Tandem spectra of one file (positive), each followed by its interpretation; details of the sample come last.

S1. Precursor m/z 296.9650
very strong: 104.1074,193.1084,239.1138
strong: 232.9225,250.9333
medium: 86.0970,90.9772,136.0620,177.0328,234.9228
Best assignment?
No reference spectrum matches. No confident formula. Small ions: 86.0970 C5H12N+. Possible markers: 86.0970 (leucine or isoleucine immonium). RT = 13 s

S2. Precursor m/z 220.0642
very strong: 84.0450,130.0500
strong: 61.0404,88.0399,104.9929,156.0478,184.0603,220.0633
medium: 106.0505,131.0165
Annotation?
C8H14NO4S+; most likely C8H13NO4S as [M+H]+. No structure assigned. Likely class: Carboxylic acids and derivatives. (p = 0.84). RT = 26 s.
Annotated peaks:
84.0450 = C4H6NO+
88.0399 = C3H6NO2+
106.0505 = C3H8NO3+
130.0500 = C5H8NO3+
131.0165 = C5H7O2S+
156.0478 = C7H10NOS+
184.0603 = C8H10NO4+
220.0633 = C8H14NO4S+ (precursor)

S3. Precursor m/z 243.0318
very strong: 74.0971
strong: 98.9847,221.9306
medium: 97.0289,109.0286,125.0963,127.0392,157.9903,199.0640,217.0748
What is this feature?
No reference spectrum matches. No confident formula. Small ions: 127.0392 C6H7O3+, 109.0286 C6H5O2+, 97.0289 C5H5O2+. RT = 58 s

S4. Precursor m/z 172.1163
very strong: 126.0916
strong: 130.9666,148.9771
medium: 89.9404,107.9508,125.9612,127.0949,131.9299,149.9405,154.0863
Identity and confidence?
[M+H]+ of C8H14N2O2; best candidate, uncertain: Levetiracetam, CCC(C(N)=O)N1CCCC1=O. The selected precursor is its M+1 isotope peak. (p = 0.53). RT = 61 s

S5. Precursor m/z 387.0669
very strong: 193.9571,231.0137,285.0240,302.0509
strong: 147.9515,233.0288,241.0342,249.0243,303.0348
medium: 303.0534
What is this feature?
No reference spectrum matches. No confident formula. RT = 168 s

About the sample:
Species: Homo sapiens
Instrument: Q Exactive
Study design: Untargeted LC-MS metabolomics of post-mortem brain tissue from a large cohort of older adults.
Sample: material: brain tissue
Title: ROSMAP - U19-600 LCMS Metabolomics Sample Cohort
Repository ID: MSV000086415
